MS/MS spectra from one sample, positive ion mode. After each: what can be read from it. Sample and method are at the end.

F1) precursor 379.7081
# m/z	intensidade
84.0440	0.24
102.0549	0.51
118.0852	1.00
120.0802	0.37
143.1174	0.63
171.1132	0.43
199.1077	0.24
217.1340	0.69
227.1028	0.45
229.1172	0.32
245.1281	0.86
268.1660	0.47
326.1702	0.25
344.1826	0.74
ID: Small ions: 120.0802 C8H10N+, 118.0852 C5H12NO2+, 102.0549 C4H8NO2+, 84.0440 C4H6NO+. No confident formula. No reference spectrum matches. RT = 158 s

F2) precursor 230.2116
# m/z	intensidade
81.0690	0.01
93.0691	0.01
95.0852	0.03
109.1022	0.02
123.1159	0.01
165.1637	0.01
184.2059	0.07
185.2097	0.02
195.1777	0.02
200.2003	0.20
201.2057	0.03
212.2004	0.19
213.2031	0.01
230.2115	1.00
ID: C13H28NO2+; most likely C13H27NO2 as [M+H]+. No structure assigned. RT = 185 s.
Chance of each structure for C13H27NO2 [M+H]+: CCCCCCCCCCC(=O)C(N)CO (in silico) 14% | none of these 86%
Assigned peaks: 81.0690 C6H9+ | 93.0691 C7H9+ | 95.0852 C7H11+ | 123.1159 C9H15+ | 165.1637 C12H21+ | 184.2059 C12H26N+ | 200.2003 C12H26NO+ | 212.2004 C13H26NO+ | 230.2115 C13H28NO2+ precursor

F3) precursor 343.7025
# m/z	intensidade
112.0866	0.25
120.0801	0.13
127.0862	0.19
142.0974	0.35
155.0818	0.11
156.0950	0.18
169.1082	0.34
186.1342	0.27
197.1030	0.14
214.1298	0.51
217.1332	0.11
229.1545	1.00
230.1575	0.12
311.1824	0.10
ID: Small ions: 120.0801 C8H10N+. No confident formula. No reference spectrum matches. RT = 151 s

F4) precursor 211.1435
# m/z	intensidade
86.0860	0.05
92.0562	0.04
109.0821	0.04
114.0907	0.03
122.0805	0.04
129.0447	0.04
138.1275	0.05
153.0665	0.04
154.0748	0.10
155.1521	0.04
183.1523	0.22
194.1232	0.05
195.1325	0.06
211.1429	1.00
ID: Best ion formula, uncertain: C11H19N2O2+. RT = 181 s

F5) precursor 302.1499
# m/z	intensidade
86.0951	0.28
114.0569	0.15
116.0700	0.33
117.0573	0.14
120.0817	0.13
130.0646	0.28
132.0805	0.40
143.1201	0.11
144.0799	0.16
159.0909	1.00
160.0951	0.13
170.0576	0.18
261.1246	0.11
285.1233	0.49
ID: [M+H]+ of C16H19N3O3; probably trp-pro, NC(Cc1c[nH]c2ccccc12)C(=O)N1CCCC1C(=O)O or a near isomer. Likely class: Carboxylic acids and derivatives. RT = 142 s.
Chance of each structure for C16H19N3O3 [M+H]+: trp-pro, NC(Cc1c[nH]c2ccccc12)C(=O)N1CCCC1C(=O)O 79% | none of these 21%
Assigned peaks: 86.0951 C5H12N+ | 116.0700 C5H10NO2+ | 117.0573 C8H7N+• | 120.0817 C8H10N+ | 130.0646 C9H8N+ | 132.0805 C9H10N+ | 144.0799 C10H10N+ | 159.0909 C10H11N2+ | 261.1246 C14H17N2O3+ | 285.1233 C16H17N2O3+

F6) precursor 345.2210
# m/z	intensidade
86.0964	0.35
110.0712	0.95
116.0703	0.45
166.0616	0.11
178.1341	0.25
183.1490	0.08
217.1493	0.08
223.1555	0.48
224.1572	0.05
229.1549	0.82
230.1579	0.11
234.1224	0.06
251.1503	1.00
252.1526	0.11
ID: Small ions: 116.0703 C5H10NO2+, 86.0964 C5H12N+. Candidate ion formulas, none certain: C17H33N2O3S+, score 0.11. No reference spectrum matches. RT = 157 s

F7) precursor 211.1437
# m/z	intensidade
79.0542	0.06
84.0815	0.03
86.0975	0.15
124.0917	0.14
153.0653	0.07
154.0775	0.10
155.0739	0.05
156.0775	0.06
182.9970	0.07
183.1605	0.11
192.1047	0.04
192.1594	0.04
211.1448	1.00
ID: C11H19N2O2+; most likely C11H18N2O2 as [M+H]+. No structure assigned. RT = 181 s

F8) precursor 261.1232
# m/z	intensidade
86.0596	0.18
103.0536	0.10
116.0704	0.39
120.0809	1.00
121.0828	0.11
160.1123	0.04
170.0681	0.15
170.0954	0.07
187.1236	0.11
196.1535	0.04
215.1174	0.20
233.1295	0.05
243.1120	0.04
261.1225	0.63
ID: Best ion formula, uncertain: C14H17N2O3+. This scan alone may not settle the call. RT = 135 s.
Assigned peaks: 86.0596 C4H8NO+ | 103.0536 C8H7+ | 116.0704 C5H10NO2+ | 120.0809 C8H10N+ | 160.1123 C11H14N+ | 170.0681 C7H10N2O3+• | 170.0954 C12H12N+ | 187.1236 C12H15N2+ | 215.1174 C13H15N2O+ | 233.1295 C13H17N2O2+ | 261.1225 C14H17N2O3+ precursor

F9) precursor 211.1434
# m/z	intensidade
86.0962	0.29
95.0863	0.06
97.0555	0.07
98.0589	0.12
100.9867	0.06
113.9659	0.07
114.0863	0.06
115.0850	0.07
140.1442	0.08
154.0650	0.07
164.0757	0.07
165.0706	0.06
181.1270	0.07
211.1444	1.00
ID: C11H19N2O2+; most likely C11H18N2O2 as [M+H]+. No structure assigned. RT = 182 s

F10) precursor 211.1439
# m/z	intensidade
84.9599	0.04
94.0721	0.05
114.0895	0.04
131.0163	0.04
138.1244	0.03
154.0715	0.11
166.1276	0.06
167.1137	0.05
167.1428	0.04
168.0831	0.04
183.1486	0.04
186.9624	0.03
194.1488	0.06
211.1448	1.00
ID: Ion formula C11H19N2O2+; adduct and structure open. RT = 185 s

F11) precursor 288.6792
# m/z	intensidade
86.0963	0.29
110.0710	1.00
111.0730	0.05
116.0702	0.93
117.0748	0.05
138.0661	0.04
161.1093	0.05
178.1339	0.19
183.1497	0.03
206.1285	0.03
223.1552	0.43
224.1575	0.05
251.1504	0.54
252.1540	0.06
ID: Small ions: 86.0963 C5H12N+. No confident formula. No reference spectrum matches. RT = 148 s

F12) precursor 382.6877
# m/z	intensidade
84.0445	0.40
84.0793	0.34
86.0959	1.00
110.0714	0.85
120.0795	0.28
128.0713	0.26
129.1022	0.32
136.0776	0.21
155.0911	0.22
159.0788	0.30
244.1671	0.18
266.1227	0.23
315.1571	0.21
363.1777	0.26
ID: Small ions: 128.0713 C6H10NO2+, 86.0959 C5H12N+, 84.0445 C4H6NO+. No confident formula. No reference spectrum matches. RT = 134 s

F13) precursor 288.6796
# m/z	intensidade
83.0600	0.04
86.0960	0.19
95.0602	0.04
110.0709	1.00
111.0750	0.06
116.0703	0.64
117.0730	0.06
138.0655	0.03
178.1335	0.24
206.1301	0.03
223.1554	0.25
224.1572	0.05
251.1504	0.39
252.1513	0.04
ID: Small ions: 86.0960 C5H12N+. No confident formula. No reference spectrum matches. RT = 147 s

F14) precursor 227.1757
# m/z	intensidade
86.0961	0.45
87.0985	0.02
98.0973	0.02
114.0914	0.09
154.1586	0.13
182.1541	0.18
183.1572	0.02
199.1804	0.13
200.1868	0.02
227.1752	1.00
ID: Tentatively Cyclo(L-leucyl-leucyl), CC(C)CC1NC(=O)C(CC(C)C)NC1=O or a related isomer (C12H22N2O2, [M+H]+). Likely class: Carboxylic acids and derivatives. RT = 168 s.
Chance of each structure for C12H22N2O2 [M+H]+: Cyclo(L-leucyl-leucyl), CC(C)CC1NC(=O)C(CC(C)C)NC1=O 51% | Cyclo-(Leu-Ile), CCC(C)C1N=C(O)C(CC(C)C)N=C1O 4% | none of these 45%
Assigned peaks: 86.0961 C5H12N+ | 114.0914 C6H12NO+ | 154.1586 C10H20N+ | 182.1541 C11H20NO+ | 199.1804 C11H23N2O+ | 227.1752 C12H23N2O2+ precursor

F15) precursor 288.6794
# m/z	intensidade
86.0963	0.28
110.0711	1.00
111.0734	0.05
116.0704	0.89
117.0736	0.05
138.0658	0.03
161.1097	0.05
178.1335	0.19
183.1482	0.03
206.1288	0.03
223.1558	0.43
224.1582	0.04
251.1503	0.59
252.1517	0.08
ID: Small ions: 86.0963 C5H12N+. No confident formula. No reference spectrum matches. RT = 147 s

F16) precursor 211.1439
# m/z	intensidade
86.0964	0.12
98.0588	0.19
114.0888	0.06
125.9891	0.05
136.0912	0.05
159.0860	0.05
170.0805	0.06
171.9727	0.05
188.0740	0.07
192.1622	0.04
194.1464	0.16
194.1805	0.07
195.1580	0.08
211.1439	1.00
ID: C11H19N2O2+; most likely C11H18N2O2 as [M+H]+. No structure assigned. RT = 183 s

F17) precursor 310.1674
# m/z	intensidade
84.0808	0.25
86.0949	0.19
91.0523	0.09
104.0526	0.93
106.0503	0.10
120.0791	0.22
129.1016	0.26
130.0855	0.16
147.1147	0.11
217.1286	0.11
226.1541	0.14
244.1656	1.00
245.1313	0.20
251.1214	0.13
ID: Small ions: 106.0503 C3H8NO3+, 84.0808 C5H10N+. No confident formula. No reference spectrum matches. RT = 142 s

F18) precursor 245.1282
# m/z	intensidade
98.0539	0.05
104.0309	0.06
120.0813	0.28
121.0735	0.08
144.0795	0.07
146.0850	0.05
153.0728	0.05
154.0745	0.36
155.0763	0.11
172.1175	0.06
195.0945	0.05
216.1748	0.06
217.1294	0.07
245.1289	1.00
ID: C14H17N2O2+; most likely C14H16N2O2 as [M+H]+. No structure assigned. RT = 152 s

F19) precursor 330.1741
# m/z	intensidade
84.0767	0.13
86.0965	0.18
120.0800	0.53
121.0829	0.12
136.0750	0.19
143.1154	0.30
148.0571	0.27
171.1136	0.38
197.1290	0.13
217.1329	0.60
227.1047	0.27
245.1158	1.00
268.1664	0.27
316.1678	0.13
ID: Small ions: 120.0800 C8H10N+, 86.0965 C5H12N+. No confident formula. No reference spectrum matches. RT = 150 s

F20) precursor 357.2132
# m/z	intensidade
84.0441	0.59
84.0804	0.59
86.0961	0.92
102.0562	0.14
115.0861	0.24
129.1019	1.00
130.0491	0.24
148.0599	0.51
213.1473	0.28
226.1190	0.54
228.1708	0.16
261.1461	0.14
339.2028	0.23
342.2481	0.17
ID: C16H29N4O5+; most likely C16H28N4O5 as [M+H]+. No structure assigned. RT = 135 s.
Assigned peaks: 84.0441 C4H6NO+ | 84.0804 C5H10N+ | 86.0961 C5H12N+ | 115.0861 C5H11N2O+ | 129.1019 C6H13N2O+ | 130.0491 C5H8NO3+ | 148.0599 C5H10NO4+ | 213.1473 C12H21O3+ | 226.1190 C10H16N3O3+ | 228.1708 C11H22N3O2+ | 261.1461 C14H19N3O2+• | 339.2028 C16H27N4O4+

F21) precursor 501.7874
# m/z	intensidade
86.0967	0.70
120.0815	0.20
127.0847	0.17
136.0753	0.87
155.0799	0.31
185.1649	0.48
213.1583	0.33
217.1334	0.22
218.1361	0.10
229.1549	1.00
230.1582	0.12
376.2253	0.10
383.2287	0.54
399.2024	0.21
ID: Small ions: 120.0815 C8H10N+, 86.0967 C5H12N+. No confident formula. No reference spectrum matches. RT = 171 s

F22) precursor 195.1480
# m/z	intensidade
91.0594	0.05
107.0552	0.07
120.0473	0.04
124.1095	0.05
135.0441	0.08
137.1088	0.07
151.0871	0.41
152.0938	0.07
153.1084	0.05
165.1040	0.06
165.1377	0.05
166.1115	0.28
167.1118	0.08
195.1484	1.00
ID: Ion formula C11H19N2O+; adduct and structure open. This scan alone may not settle the call. RT = 182 s

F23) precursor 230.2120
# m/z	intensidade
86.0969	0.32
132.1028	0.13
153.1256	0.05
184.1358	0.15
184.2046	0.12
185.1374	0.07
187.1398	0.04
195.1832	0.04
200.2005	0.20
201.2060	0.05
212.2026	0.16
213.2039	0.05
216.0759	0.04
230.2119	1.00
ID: C13H28NO2+; most likely C13H27NO2 as [M+H]+. No structure assigned. RT = 186 s

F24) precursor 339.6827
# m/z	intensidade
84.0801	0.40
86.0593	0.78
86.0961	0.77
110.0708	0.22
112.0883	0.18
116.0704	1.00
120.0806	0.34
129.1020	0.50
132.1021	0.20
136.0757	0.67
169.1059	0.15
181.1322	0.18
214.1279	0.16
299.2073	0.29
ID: Small ions: 132.1021 C6H14NO2+, 120.0806 C8H10N+, 116.0704 C5H10NO2+, 86.0961 C5H12N+, 86.0593 C4H8NO+, 84.0801 C5H10N+. No confident formula. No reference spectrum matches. RT = 137 s

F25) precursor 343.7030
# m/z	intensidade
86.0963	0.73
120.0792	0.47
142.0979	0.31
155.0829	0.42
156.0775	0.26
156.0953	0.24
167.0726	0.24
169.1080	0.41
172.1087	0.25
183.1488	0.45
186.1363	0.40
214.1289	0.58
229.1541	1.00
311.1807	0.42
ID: Small ions: 86.0963 C5H12N+. No confident formula. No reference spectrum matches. RT = 154 s

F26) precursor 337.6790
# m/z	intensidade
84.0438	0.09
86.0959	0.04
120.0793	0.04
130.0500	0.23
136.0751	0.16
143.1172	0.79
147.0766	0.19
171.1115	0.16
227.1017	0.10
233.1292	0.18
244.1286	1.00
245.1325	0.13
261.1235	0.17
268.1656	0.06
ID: Small ions: 130.0500 C5H8NO3+, 84.0438 C4H6NO+. No confident formula. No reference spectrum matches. RT = 139 s

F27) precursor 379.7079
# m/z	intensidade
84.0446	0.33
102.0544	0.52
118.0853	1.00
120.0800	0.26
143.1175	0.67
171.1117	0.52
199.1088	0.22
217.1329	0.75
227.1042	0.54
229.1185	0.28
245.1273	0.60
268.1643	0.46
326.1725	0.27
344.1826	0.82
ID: Small ions: 120.0800 C8H10N+, 118.0853 C5H12NO2+, 102.0544 C4H8NO2+, 84.0446 C4H6NO+. No confident formula. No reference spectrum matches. RT = 159 s

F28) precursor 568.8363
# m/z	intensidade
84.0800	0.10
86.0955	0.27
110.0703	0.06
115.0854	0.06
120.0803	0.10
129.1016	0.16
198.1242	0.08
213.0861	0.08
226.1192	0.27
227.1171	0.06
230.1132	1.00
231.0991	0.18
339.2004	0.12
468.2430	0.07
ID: Small ions: 120.0803 C8H10N+, 115.0854 C5H11N2O+, 86.0955 C5H12N+, 84.0800 C5H10N+. No confident formula. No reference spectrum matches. RT = 153 s

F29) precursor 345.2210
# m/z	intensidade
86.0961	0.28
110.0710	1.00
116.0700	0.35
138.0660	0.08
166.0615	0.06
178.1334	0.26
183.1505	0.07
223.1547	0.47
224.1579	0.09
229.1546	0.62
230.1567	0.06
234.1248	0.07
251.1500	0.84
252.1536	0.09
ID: Reads as magnesium adduct ion (MgC13H34N2O5Na+). RT = 158 s

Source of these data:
Study organism: Homo sapiens
Mass spectrometer: maXis
Material: culture supernatant
Strain: Propionibacterium acnes HL001PA1
Medium: reinforced clostridial medium
Setting: anaerobic
Extract: SPE, 100% methanol elution
Method: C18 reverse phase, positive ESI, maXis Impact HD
Study: HMP cultures full set
